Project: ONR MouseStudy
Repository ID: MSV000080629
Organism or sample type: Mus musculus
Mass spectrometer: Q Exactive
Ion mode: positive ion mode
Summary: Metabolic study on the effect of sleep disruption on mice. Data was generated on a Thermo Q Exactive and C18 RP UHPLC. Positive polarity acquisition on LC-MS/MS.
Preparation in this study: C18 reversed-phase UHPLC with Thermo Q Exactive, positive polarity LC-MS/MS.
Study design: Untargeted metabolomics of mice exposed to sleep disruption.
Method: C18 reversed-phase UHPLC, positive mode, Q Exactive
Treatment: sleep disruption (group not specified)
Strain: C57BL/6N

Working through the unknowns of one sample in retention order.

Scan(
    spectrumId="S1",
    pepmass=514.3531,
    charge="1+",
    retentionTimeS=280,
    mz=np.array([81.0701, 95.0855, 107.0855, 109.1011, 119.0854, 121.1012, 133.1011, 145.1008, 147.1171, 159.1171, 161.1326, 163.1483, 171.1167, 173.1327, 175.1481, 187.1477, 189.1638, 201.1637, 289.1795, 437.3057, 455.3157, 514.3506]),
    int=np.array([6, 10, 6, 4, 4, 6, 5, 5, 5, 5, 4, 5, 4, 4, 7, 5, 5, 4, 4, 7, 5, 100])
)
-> Ion formula probably C31H48NO5+. This scan alone may not settle the call.
Assigned peaks: m/z 81.0701 C6H9+ | m/z 95.0855 C7H11+ | m/z 107.0855 C8H11+ | m/z 109.1011 C8H13+ | m/z 119.0854 C9H11+ | m/z 133.1011 C10H13+ | m/z 145.1008 C11H13+ | m/z 147.1171 C11H15+ | m/z 159.1171 C12H15+ | m/z 161.1326 C12H17+ | m/z 163.1483 C12H19+ | m/z 171.1167 C13H15+ | m/z 173.1327 C13H17+ | m/z 175.1481 C13H19+ | m/z 187.1477 C14H19+ | m/z 189.1638 C14H21+ | m/z 201.1637 C15H21+ | m/z 289.1795 C18H25O3+ | m/z 437.3057 C29H41O3+ loss of C2H7NO2 | m/z 455.3157 C29H43O4+ loss of C2H5NO | m/z 514.3506 precursor

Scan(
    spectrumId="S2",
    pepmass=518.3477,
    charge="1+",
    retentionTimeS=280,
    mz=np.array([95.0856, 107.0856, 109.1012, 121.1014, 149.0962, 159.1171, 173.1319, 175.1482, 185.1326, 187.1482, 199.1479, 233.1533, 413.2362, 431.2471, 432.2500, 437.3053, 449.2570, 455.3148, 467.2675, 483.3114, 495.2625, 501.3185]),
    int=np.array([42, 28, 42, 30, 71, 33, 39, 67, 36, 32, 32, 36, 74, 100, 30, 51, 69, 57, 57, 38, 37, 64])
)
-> C30H48NO6+; most likely C30H44O6 as [M+NH4]+. No structure assigned.
Assigned peaks: m/z 95.0856 C7H11+ | m/z 107.0856 C8H11+ | m/z 109.1012 C8H13+ | m/z 149.0962 C10H13O+ | m/z 159.1171 C12H15+ | m/z 173.1319 C13H17+ | m/z 175.1482 C13H19+ | m/z 185.1326 C14H17+ | m/z 187.1482 C14H19+ | m/z 199.1479 C15H19+ | m/z 233.1533 C15H21O2+ | m/z 437.3053 C29H41O3+ loss of CH7NO3 | m/z 455.3148 C29H43O4+ loss of CH5NO2 | m/z 483.3114 C30H43O5+ loss of H2O + NH3 | m/z 501.3185 C30H45O6+ loss of NH3

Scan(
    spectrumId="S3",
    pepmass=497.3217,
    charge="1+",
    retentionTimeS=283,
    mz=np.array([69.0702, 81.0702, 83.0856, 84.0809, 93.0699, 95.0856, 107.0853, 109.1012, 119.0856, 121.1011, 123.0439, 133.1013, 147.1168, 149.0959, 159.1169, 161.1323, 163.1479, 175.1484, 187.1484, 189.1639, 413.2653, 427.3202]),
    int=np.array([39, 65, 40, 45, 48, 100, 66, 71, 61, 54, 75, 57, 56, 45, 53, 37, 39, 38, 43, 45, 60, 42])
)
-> By mass alone: 163.1479 C12H19+, 161.1323 C12H17+, 159.1169 C12H15+, 147.1168 C11H15+, 133.1013 C10H13+, 119.0856 C9H11+, 109.1012 C8H13+, 107.0853 C8H11+, 95.0856 C7H11+, 93.0699 C7H9+, 84.0809 C5H10N+, 83.0856 C6H11+, 81.0702 C6H9+, 69.0702 C5H9+.

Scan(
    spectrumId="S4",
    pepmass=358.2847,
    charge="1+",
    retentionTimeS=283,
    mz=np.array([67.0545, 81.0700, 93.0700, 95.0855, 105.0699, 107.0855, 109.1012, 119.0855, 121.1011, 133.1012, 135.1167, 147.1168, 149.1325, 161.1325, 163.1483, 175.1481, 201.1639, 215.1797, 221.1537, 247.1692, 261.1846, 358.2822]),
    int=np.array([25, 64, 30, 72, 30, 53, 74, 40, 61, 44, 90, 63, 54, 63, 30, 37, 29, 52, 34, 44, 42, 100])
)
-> Formula candidates: C22H36N3O+ (score 0.41, explains 96%). By mass alone: 163.1483 C12H19+, 161.1325 C12H17+, 149.1325 C11H17+, 147.1168 C11H15+, 135.1167 C10H15+, 133.1012 C10H13+, 119.0855 C9H11+, 109.1012 C8H13+, 107.0855 C8H11+, 105.0699 C8H9+, 95.0855 C7H11+, 93.0700 C7H9+, 81.0700 C6H9+, 67.0545 C5H7+.

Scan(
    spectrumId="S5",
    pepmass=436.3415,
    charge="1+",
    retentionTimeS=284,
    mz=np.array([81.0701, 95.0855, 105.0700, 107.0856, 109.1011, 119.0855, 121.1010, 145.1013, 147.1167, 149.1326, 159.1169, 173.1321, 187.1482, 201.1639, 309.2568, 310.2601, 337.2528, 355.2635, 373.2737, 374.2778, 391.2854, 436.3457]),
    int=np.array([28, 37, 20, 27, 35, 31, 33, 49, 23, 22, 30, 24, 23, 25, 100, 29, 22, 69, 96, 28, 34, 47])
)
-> C26H46NO4+; most likely C26H42O4 as [M+NH4]+. No structure assigned.
Ranked candidates for C26H42O4 [M+NH4]+: 0.13 CCOC(=O)CCC(C)C1CCC2C3CCC4CC(O)CCC4(C)C3CC(=O)C12C (in silico) | 0.06 COC(=O)CCC(C)C1CCC2C3CCC4CC(OC)CCC4(C)C3CC(=O)C12C | 0.81 other
Assigned peaks: m/z 81.0701 C6H9+ | m/z 95.0855 C7H11+ | m/z 105.0700 C8H9+ | m/z 107.0856 C8H11+ | m/z 109.1011 C8H13+ | m/z 119.0855 C9H11+ | m/z 145.1013 C11H13+ | m/z 147.1167 C11H15+ | m/z 149.1326 C11H17+ | m/z 159.1169 C12H15+ | m/z 173.1321 C13H17+ | m/z 187.1482 C14H19+ | m/z 201.1639 C15H21+ | m/z 309.2568 C23H33+ | m/z 337.2528 C24H33O+ loss of C2H13NO3 | m/z 355.2635 C24H35O2+ loss of C2H11NO2 | m/z 373.2737 C24H37O3+ loss of C2H9NO | m/z 391.2854 C24H39O4+ loss of C2H7N | m/z 436.3457 precursor

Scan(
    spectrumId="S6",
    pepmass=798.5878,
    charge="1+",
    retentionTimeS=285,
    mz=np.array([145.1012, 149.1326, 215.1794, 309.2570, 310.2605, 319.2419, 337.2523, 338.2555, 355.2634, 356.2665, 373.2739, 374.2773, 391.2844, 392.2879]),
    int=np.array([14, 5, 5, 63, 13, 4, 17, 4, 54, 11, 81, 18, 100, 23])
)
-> [2M+NH4]+ of C24H38O4; probably 12-Ketolithocholic acid, CC(CCC(=O)O)C1CCC2C3CCC4CC(O)CCC4(C)C3CC(=O)C12C or a near isomer. This ion alone may not settle the call.
Assigned peaks: m/z 145.1012 C11H13+ | m/z 149.1326 C11H17+ | m/z 215.1794 C16H23+ | m/z 309.2570 C23H33+ | m/z 319.2419 C24H31+ | m/z 337.2523 C24H33O+ | m/z 355.2634 C24H35O2+ | m/z 373.2739 C24H37O3+ | m/z 391.2844 C24H39O4+

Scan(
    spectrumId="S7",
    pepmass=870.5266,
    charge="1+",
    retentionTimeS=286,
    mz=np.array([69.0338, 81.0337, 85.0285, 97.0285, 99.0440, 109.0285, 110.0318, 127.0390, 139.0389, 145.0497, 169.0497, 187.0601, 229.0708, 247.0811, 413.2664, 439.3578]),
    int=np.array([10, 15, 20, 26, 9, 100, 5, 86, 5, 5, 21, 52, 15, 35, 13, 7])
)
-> C45H76NO15+; most likely C45H72O15 as [M+NH4]+. No structure assigned.
Assigned peaks: m/z 69.0338 C4H5O+ | m/z 81.0337 C5H5O+ | m/z 85.0285 C4H5O2+ | m/z 97.0285 C5H5O2+ | m/z 99.0440 C5H7O2+ | m/z 109.0285 C6H5O2+ | m/z 127.0390 C6H7O3+ | m/z 139.0389 C7H7O3+ | m/z 145.0497 C6H9O4+ | m/z 169.0497 C8H9O4+ | m/z 187.0601 C8H11O5+ | m/z 229.0708 C10H13O6+ | m/z 247.0811 C10H15O7+ | m/z 413.2664 C26H37O4+ | m/z 439.3578 C30H47O2+

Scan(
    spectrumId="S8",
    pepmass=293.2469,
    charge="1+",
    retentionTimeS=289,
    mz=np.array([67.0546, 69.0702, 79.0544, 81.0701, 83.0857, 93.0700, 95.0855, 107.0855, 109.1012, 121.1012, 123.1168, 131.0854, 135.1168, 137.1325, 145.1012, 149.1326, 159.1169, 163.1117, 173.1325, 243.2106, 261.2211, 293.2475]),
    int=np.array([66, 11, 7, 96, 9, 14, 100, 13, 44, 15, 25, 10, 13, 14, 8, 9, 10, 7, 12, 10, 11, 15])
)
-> A weak lead: FA 18:3 methyl ester, C19H32O2, [M+H]+.
Assigned peaks: m/z 67.0546 C5H7+ | m/z 69.0702 C5H9+ | m/z 79.0544 C6H7+ | m/z 81.0701 C6H9+ | m/z 83.0857 C6H11+ | m/z 93.0700 C7H9+ | m/z 95.0855 C7H11+ | m/z 107.0855 C8H11+ | m/z 109.1012 C8H13+ | m/z 123.1168 C9H15+ | m/z 131.0854 C10H11+ | m/z 135.1168 C10H15+ | m/z 137.1325 C10H17+ | m/z 145.1012 C11H13+ | m/z 149.1326 C11H17+ | m/z 159.1169 C12H15+ | m/z 163.1117 C11H15O+ | m/z 243.2106 C18H27+ loss of CH6O2 | m/z 261.2211 C18H29O+ loss of CH4O | m/z 293.2475 precursor

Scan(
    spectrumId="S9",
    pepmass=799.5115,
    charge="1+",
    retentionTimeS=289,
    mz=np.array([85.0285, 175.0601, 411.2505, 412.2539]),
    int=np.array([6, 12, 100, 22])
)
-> Ion formula probably C48H72NaO8+.
Assigned peaks: m/z 85.0285 C4H5O2+ | m/z 175.0601 C7H11O5+ | m/z 411.2505 C24H36NaO4+

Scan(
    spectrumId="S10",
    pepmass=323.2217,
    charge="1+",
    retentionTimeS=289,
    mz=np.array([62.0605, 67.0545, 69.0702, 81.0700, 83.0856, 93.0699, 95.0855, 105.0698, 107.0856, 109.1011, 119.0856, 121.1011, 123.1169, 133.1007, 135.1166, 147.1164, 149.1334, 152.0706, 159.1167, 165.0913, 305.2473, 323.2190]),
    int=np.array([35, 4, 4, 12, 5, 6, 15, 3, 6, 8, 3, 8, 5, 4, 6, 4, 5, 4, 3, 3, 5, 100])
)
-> By mass alone: 159.1167 C12H15+, 149.1334 C11H17+, 147.1164 C11H15+, 135.1166 C10H15+, 133.1007 C10H13+, 123.1169 C9H15+, 119.0856 C9H11+, 109.1011 C8H13+, 107.0856 C8H11+, 105.0698 C8H9+, 95.0855 C7H11+, 93.0699 C7H9+, 83.0856 C6H11+, 81.0700 C6H9+, 69.0702 C5H9+, 67.0545 C5H7+, 62.0605 C2H8NO+.

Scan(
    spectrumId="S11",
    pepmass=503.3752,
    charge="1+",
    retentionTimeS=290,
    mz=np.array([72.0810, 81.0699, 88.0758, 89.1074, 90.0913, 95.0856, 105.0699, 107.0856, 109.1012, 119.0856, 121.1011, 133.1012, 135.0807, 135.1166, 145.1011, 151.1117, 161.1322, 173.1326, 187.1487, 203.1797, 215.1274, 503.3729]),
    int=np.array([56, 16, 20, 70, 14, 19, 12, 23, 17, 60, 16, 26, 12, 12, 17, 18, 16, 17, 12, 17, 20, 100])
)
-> Ion formula probably C31H51O5+. This scan alone may not settle the call.
Assigned peaks: m/z 81.0699 C6H9+ | m/z 95.0856 C7H11+ | m/z 105.0699 C8H9+ | m/z 107.0856 C8H11+ | m/z 109.1012 C8H13+ | m/z 119.0856 C9H11+ | m/z 133.1012 C10H13+ | m/z 135.0807 C9H11O+ | m/z 135.1166 C10H15+ | m/z 145.1011 C11H13+ | m/z 151.1117 C10H15O+ | m/z 161.1322 C12H17+ | m/z 173.1326 C13H17+ | m/z 187.1487 C14H19+ | m/z 203.1797 C15H23+ | m/z 215.1274 C11H19O4+ | m/z 503.3729 precursor

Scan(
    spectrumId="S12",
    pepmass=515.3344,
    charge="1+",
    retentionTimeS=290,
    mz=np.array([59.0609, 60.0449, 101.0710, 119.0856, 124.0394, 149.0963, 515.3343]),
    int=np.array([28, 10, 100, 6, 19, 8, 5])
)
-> Ion formula probably C31H47O6+. This scan alone may not settle the call. Some main peaks are unassigned, so the spectrum may be mixed.

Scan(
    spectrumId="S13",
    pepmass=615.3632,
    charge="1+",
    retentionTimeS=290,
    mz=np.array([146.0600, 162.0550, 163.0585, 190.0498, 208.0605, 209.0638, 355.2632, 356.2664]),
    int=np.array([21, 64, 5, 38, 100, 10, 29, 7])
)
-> Ion formula probably C34H51N2O8+.
Assigned peaks: m/z 146.0600 C9H8NO+ | m/z 162.0550 C9H8NO2+ | m/z 190.0498 C10H8NO3+ | m/z 208.0605 C10H10NO4+ | m/z 355.2632 C24H35O2+

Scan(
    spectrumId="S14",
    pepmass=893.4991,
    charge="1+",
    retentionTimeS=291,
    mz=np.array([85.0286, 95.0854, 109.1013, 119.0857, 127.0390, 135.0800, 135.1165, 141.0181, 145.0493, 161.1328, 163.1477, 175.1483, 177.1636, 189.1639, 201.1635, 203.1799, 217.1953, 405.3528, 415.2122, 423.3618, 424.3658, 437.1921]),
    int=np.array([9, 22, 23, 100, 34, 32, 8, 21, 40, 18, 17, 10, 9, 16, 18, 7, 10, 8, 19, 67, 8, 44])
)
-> By mass alone: 163.1477 C12H19+, 161.1328 C12H17+, 135.1165 C10H15+, 119.0857 C9H11+, 109.1013 C8H13+, 95.0854 C7H11+, 85.0286 C4H5O2+.

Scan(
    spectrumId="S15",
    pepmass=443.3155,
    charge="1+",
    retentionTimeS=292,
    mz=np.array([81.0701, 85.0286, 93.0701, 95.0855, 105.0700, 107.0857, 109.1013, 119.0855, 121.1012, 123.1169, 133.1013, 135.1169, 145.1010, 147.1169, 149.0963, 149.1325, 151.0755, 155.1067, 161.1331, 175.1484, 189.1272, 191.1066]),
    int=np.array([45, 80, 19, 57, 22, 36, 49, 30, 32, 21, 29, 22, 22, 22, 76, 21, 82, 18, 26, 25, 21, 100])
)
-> C28H43O4+; most likely C28H42O4 as [M+H]+. No structure assigned. Class: Prenol lipids.
Assigned peaks: m/z 81.0701 C6H9+ | m/z 85.0286 C4H5O2+ | m/z 93.0701 C7H9+ | m/z 95.0855 C7H11+ | m/z 105.0700 C8H9+ | m/z 107.0857 C8H11+ | m/z 109.1013 C8H13+ | m/z 119.0855 C9H11+ | m/z 123.1169 C9H15+ | m/z 133.1013 C10H13+ | m/z 135.1169 C10H15+ | m/z 145.1010 C11H13+ | m/z 147.1169 C11H15+ | m/z 149.0963 C10H13O+ | m/z 149.1325 C11H17+ | m/z 151.0755 C9H11O2+ | m/z 155.1067 C9H15O2+ | m/z 161.1331 C12H17+ | m/z 175.1484 C13H19+ | m/z 189.1272 C13H17O+ | m/z 191.1066 C12H15O2+

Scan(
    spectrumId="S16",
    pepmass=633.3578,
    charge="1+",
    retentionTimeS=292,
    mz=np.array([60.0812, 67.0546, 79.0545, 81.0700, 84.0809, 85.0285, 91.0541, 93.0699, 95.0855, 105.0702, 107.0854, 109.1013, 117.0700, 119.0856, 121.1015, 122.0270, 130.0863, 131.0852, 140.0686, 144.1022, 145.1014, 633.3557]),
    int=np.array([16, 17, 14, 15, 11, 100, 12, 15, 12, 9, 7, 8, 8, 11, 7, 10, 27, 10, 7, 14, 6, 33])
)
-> By mass alone: 145.1014 C11H13+, 144.1022 C7H14NO2+, 131.0852 C10H11+, 119.0856 C9H11+, 117.0700 C9H9+, 109.1013 C8H13+, 107.0854 C8H11+, 105.0702 C8H9+, 95.0855 C7H11+, 93.0699 C7H9+, 91.0541 C7H7+, 85.0285 C4H5O2+, 84.0809 C5H10N+, 81.0700 C6H9+, 79.0545 C6H7+, 67.0546 C5H7+, 60.0812 C3H10N+.

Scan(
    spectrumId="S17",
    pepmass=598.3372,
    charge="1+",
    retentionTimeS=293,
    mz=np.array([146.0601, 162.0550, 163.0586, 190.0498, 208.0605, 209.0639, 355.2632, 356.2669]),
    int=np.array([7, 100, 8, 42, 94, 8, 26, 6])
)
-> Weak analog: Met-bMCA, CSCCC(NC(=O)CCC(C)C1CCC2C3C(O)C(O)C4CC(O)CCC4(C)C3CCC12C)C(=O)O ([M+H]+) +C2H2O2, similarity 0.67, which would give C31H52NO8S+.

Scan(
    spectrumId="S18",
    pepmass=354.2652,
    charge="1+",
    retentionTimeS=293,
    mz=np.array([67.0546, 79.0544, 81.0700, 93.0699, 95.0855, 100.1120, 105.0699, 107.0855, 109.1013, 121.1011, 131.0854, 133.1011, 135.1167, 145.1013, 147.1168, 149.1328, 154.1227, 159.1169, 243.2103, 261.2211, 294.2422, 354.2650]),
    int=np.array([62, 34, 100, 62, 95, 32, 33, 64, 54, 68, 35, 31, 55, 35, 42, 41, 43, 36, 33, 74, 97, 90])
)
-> C20H36NO4+; most likely C20H35NO4 as [M+H]+. No structure assigned.
Assigned peaks: m/z 67.0546 C5H7+ | m/z 79.0544 C6H7+ | m/z 81.0700 C6H9+ | m/z 93.0699 C7H9+ | m/z 95.0855 C7H11+ | m/z 100.1120 C6H14N+ | m/z 105.0699 C8H9+ | m/z 107.0855 C8H11+ | m/z 109.1013 C8H13+ | m/z 131.0854 C10H11+ | m/z 133.1011 C10H13+ | m/z 135.1167 C10H15+ | m/z 145.1013 C11H13+ | m/z 147.1168 C11H15+ | m/z 149.1328 C11H17+ | m/z 154.1227 C9H16NO+ | m/z 159.1169 C12H15+ | m/z 243.2103 C18H27+ | m/z 261.2211 C18H29O+ loss of C2H7NO3 | m/z 294.2422 C18H32NO2+ loss of C2H4O2 | m/z 354.2650 precursor

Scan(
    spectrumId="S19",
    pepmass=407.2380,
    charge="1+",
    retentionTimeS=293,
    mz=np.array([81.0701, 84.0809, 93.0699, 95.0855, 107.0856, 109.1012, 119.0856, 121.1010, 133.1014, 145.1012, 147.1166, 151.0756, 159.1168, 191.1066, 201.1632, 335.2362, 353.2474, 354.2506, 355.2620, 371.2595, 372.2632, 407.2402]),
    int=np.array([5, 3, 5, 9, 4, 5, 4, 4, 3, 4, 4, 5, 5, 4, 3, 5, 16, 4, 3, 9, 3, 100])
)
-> By mass alone: 159.1168 C12H15+, 147.1166 C11H15+, 145.1012 C11H13+, 133.1014 C10H13+, 119.0856 C9H11+, 109.1012 C8H13+, 107.0856 C8H11+, 95.0855 C7H11+, 93.0699 C7H9+, 84.0809 C5H10N+, 81.0701 C6H9+.

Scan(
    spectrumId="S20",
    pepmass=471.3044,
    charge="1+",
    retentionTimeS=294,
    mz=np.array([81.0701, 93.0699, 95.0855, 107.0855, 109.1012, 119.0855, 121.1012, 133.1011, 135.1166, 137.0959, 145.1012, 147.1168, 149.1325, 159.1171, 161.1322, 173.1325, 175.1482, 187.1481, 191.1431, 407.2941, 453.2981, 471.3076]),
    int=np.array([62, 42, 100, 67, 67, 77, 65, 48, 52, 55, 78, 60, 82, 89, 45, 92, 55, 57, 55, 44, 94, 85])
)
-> Formula candidates: C24H43N2O7+ (score 0.11, explains 96%). By mass alone: 173.1325 C13H17+, 161.1322 C12H17+, 159.1171 C12H15+, 149.1325 C11H17+, 147.1168 C11H15+, 145.1012 C11H13+, 135.1166 C10H15+, 133.1011 C10H13+, 119.0855 C9H11+, 109.1012 C8H13+, 107.0855 C8H11+, 95.0855 C7H11+, 93.0699 C7H9+, 81.0701 C6H9+.

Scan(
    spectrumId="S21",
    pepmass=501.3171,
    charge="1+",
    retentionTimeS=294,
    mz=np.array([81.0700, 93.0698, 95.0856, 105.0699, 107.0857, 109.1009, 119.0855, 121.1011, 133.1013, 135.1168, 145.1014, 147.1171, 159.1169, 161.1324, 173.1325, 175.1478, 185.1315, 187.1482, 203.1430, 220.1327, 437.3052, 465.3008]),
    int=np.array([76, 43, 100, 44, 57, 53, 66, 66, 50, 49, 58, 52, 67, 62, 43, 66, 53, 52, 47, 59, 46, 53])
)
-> Formula candidates: C25H45N2O8+ (score 0.70, explains 91%). The first would be C25H44N2O8 as [M+H]+. Under C25H45N2O8+: fragment formulas: 220.1327 C13H18NO2+, 203.1430 C14H19O+, 187.1482 C14H19+, 185.1315 C14H17+, 175.1478 C13H19+, 173.1325 C13H17+, 161.1324 C12H17+, 159.1169 C12H15+, 147.1171 C11H15+, 145.1014 C11H13+, 135.1168 C10H15+, 133.1013 C10H13+, 119.0855 C9H11+, 109.1009 C8H13+, 107.0857 C8H11+, 105.0699 C8H9+, 95.0856 C7H11+, 93.0698 C7H9+, 81.0700 C6H9+.

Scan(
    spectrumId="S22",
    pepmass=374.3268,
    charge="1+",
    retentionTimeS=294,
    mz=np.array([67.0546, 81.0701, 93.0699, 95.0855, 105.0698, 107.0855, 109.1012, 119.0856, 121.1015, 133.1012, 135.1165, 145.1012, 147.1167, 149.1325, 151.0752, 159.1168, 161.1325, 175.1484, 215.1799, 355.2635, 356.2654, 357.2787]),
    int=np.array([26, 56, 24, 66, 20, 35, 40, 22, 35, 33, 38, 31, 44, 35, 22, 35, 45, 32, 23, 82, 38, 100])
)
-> Ion formula probably C21H44NO4+. This scan alone may not settle the call.
Ranked candidates for C21H44NO4 [M]+: 0.26 bis(2-hydroxyethyl)-methyl-(2-tetradecanoyloxyethyl)azanium, CCCCCCCCCCCCCC(=O)OCC[N+](C)(CCO)CCO | 0.74 other
Assigned peaks: m/z 67.0546 C5H7+ | m/z 81.0701 C6H9+ | m/z 93.0699 C7H9+ | m/z 95.0855 C7H11+ | m/z 105.0698 C8H9+ | m/z 107.0855 C8H11+ | m/z 109.1012 C8H13+ | m/z 119.0856 C9H11+ | m/z 133.1012 C10H13+ | m/z 135.1165 C10H15+ | m/z 145.1012 C11H13+ | m/z 147.1167 C11H15+ | m/z 149.1325 C11H17+ | m/z 151.0752 C9H11O2+ | m/z 159.1168 C12H15+ | m/z 161.1325 C12H17+ | m/z 175.1484 C13H19+
